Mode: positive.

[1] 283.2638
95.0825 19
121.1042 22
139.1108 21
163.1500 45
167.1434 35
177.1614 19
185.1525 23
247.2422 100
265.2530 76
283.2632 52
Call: The ion is C18H35O2+. This scan alone may not settle the call. It comes off at 7.6 min.

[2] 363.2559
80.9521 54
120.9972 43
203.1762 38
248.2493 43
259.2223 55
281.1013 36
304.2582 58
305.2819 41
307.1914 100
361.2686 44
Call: Ion formula probably C19H39O4S+. This scan alone may not settle the call. Much of the strong signal is not assigned to this ion. It comes off at 7.3 min.

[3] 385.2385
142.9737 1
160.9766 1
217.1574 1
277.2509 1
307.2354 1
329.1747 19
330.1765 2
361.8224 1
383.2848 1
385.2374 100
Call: Ion formula probably C24H33O4+. This scan alone may not settle the call. (p = 0.79). It comes off at 7.3 min.
Fragment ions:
- 385.2374 C24H33O4+ precursor
- 329.1747 C20H25O4+

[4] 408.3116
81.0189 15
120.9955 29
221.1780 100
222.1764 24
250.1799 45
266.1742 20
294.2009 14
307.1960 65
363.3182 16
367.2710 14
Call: Ion formula probably C24H42NO4+. It comes off at 7.6 min.

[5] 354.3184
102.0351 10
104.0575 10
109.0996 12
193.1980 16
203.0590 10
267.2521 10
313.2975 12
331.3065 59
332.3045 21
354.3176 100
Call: Unknown. It comes off at 7.6 min.

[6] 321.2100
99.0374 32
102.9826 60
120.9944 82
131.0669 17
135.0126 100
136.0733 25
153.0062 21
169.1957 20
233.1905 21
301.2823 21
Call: The ion is C16H33O4S+. This scan alone may not settle the call. Much of the strong signal is not assigned to this ion. It comes off at 7.1 min.

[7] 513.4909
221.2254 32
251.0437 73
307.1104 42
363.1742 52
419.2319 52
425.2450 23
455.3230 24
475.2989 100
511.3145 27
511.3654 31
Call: Ion formula probably C32H65O4+. This scan alone may not settle the call. Much of the strong signal is not assigned to this ion. It comes off at 7.6 min.

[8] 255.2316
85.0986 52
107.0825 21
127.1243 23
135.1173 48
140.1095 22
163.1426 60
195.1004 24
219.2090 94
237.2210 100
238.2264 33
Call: Ion C16H31O2+, likely [M+H]+ of C16H30O2; structure open. It comes off at 7.3 min.

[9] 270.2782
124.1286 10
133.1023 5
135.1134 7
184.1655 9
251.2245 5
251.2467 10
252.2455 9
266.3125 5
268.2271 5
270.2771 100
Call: Ion formula probably C17H36NO+. This scan alone may not settle the call. It comes off at 7.4 min.

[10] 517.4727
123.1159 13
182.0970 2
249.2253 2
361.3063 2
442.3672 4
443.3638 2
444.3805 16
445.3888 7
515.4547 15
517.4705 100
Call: Ranked ion formulas (unconfirmed): C33H61N2O2+ (54% of fragment height). The first would be C33H60N2O2 as [M+H]+. If C33H61N2O2+: main product ions: 444.3805 C29H50NO2+, 182.0970 C13H12N+, 123.1159 C9H15+. It comes off at 7.3 min.

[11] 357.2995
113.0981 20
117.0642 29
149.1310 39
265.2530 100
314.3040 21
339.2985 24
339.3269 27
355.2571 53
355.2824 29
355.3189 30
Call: The ion is C21H41O4+. Much of the strong signal is not assigned to this ion. It comes off at 7.3 min.

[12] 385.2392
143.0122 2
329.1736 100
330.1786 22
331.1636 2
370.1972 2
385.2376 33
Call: Ion formula probably C24H33O4+. This scan alone may not settle the call. (p = 0.78). It comes off at 7.5 min.
Fragment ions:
- 385.2376 C24H33O4+ precursor
- 329.1736 C20H25O4+

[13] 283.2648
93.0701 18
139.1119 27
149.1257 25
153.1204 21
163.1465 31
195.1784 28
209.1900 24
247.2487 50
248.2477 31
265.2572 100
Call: Ion formula probably C18H35O2+. Much of the strong signal is not assigned to this ion. It comes off at 7.6 min.

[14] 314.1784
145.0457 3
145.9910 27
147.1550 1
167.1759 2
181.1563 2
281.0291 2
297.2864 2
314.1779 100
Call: Ranked ion formulas (unconfirmed): C16H28NO3S+ (38% of fragment height). It comes off at 7.2 min.

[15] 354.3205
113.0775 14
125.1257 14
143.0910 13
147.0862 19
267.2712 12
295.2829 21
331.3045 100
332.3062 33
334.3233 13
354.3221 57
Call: No annotation. It comes off at 7.7 min.

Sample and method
Species: Homo sapiens
Acquired on: maXis
Extract: methanol-water (4:1)
Material: saliva
Method: C18 reverse phase, ESI positive, maXis
Clinical group: healthy, caries free
Dentition stage: Mixed
Title: Children Saliva
